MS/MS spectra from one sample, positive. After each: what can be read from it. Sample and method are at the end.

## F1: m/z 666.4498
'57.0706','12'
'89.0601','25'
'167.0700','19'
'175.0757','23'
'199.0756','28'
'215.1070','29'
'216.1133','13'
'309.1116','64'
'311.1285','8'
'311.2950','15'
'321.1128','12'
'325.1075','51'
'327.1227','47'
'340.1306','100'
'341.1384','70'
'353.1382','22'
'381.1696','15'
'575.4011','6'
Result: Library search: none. No confident formula. Small ions: 89.0601 C4H9O2+. Retention time: 564 s.

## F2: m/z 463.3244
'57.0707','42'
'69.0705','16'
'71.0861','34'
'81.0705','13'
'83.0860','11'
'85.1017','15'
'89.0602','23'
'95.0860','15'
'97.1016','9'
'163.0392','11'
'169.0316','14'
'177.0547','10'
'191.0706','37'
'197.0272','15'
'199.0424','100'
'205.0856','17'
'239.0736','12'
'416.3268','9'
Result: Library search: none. No confident formula. Small ions: 97.1016 C7H13+, 95.0860 C7H11+, 89.0602 C4H9O2+, 85.1017 C6H13+, 83.0860 C6H11+, 71.0861 C5H11+. Retention time: 552 s.

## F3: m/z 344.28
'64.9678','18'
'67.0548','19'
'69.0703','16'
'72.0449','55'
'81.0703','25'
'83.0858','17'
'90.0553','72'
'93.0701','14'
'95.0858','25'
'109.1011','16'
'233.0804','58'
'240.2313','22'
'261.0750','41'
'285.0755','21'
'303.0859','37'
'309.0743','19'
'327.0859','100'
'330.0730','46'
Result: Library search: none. No confident formula. Small ions: 109.1011 C8H13+, 95.0858 C7H11+, 93.0701 C7H9+, 90.0553 C3H8NO2+, 83.0858 C6H11+, 81.0703 C6H9+, 72.0449 C3H6NO+, 69.0703 C5H9+, 67.0548 C5H7+. Retention time: 378 s.

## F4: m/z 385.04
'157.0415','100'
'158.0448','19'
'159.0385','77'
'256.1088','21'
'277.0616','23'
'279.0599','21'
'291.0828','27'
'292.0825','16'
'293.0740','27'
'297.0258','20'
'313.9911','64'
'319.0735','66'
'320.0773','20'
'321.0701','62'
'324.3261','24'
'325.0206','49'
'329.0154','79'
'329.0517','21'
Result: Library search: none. No confident formula. Retention time: 373 s.

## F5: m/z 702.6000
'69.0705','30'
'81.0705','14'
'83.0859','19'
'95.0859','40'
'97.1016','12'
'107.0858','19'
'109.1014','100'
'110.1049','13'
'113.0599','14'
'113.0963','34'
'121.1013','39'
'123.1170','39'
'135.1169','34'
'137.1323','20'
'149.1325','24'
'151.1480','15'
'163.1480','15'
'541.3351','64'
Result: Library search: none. No confident formula. Small ions: 163.1480 C12H19+, 151.1480 C11H19+, 149.1325 C11H17+, 137.1323 C10H17+, 135.1169 C10H15+, 123.1170 C9H15+, 121.1013 C9H13+, 113.0963 C7H13O+, 113.0599 C6H9O2+, 109.1014 C8H13+, 107.0858 C8H11+, 97.1016 C7H13+, 95.0859 C7H11+, 83.0859 C6H11+, 69.0705 C5H9+. Retention time: 368 s.

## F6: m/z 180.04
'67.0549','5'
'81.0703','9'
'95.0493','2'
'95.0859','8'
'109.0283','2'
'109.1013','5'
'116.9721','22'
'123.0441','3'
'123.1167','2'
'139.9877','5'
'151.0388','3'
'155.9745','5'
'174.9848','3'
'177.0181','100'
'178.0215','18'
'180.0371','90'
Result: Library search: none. No confident formula. Retention time: 374 s.

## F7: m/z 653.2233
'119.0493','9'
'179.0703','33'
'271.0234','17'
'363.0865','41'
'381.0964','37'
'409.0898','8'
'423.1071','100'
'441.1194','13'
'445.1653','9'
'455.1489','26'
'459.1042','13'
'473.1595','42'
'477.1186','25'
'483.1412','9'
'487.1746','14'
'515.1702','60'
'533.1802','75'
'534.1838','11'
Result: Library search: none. No confident formula. Retention time: 363 s.

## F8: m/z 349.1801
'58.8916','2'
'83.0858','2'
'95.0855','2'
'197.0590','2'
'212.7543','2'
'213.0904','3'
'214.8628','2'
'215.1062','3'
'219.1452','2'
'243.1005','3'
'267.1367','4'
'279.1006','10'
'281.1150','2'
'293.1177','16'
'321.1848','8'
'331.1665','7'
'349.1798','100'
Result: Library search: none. No confident formula. Small ions: 95.0855 C7H11+, 83.0858 C6H11+. Retention time: 354 s.

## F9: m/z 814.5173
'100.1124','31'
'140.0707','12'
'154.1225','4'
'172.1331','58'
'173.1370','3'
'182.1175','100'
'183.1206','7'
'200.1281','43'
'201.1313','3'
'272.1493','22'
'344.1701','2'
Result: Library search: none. No confident formula. Small ions: 172.1331 C9H18NO2+, 140.0707 C7H10NO2+, 100.1124 C6H14N+. Retention time: 370 s.

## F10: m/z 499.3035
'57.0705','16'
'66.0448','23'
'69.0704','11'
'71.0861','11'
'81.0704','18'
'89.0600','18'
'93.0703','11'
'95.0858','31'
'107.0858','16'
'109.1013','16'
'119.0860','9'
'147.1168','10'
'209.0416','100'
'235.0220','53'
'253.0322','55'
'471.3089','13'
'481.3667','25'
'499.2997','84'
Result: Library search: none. No confident formula. Small ions: 147.1168 C11H15+, 119.0860 C9H11+, 109.1013 C8H13+, 107.0858 C8H11+, 95.0858 C7H11+, 93.0703 C7H9+, 89.0600 C4H9O2+, 81.0704 C6H9+, 71.0861 C5H11+, 69.0704 C5H9+. Retention time: 475 s.

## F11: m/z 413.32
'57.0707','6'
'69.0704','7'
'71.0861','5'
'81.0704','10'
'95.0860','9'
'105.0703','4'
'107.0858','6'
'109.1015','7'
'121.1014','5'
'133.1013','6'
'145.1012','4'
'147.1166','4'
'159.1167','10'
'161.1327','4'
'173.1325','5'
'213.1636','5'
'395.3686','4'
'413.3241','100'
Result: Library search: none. No confident formula. Small ions: 173.1325 C13H17+, 161.1327 C12H17+, 159.1167 C12H15+, 145.1012 C11H13+, 133.1013 C10H13+, 121.1014 C9H13+, 109.1015 C8H13+, 107.0858 C8H11+, 105.0703 C8H9+, 95.0860 C7H11+, 81.0704 C6H9+, 71.0861 C5H11+, 69.0704 C5H9+. Retention time: 448 s.

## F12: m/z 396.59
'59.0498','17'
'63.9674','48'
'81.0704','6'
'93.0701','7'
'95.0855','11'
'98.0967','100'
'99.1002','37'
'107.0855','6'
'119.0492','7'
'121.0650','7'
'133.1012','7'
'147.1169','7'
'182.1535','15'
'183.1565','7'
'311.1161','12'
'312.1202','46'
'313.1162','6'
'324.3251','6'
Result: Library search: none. No confident formula. Small ions: 147.1169 C11H15+, 133.1012 C10H13+, 121.0650 C8H9O+, 107.0855 C8H11+, 98.0967 C6H12N+, 95.0855 C7H11+, 93.0701 C7H9+, 81.0704 C6H9+. Retention time: 384 s.

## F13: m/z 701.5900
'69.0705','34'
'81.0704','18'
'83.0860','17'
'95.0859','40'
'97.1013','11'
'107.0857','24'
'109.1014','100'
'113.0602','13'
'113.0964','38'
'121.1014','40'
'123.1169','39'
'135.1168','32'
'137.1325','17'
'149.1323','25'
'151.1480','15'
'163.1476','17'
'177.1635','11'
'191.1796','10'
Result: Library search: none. No confident formula. Small ions: 151.1480 C11H19+, 149.1323 C11H17+, 137.1325 C10H17+, 135.1168 C10H15+, 123.1169 C9H15+, 121.1014 C9H13+, 113.0964 C7H13O+, 113.0602 C6H9O2+, 109.1014 C8H13+, 107.0857 C8H11+, 97.1013 C7H13+, 95.0859 C7H11+, 83.0860 C6H11+, 81.0704 C6H9+, 69.0705 C5H9+. Retention time: 367 s.

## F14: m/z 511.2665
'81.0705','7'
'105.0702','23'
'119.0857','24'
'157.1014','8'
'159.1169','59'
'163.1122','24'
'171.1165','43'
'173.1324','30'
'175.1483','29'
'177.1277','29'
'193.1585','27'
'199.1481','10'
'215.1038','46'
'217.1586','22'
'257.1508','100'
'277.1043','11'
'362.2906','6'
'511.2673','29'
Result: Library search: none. No confident formula. Small ions: 173.1324 C13H17+, 163.1122 C11H15O+, 159.1169 C12H15+, 157.1014 C12H13+, 119.0857 C9H11+, 105.0702 C8H9+, 81.0705 C6H9+. Retention time: 330 s.

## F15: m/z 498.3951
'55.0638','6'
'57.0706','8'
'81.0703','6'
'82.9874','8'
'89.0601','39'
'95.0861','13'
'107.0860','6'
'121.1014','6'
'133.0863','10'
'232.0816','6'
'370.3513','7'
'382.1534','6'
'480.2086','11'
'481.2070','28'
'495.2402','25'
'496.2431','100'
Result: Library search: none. No confident formula. Small ions: 133.0863 C6H13O3+, 121.1014 C9H13+, 107.0860 C8H11+, 95.0861 C7H11+, 89.0601 C4H9O2+, 81.0703 C6H9+. Retention time: 454 s.

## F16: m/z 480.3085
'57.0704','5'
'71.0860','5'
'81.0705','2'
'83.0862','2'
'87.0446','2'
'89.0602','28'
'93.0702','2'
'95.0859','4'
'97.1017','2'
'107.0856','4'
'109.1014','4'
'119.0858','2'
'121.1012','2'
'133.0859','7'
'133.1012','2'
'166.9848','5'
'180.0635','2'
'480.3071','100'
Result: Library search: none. No confident formula. Small ions: 133.1012 C10H13+, 133.0859 C6H13O3+, 121.1012 C9H13+, 119.0858 C9H11+, 109.1014 C8H13+, 107.0856 C8H11+, 97.1017 C7H13+, 95.0859 C7H11+, 93.0702 C7H9+, 89.0602 C4H9O2+, 87.0446 C4H7O2+, 81.0705 C6H9+, 71.0860 C5H11+, 57.0704 C4H9+. Retention time: 445 s.

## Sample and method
Species: Euphorbiaceae
Mass spectrometer: Q-Exactive Plus
Study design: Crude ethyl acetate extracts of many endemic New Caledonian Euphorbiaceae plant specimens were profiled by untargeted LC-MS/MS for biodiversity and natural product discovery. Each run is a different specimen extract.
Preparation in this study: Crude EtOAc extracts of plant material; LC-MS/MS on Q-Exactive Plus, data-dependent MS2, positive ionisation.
Sample: extract: ethyl acetate; method: Q-Exactive Plus, ddMS2, positive mode; setting: New Caledonia; material: plant crude extract
Data set: New Caledonian Euphorbiaceae part2
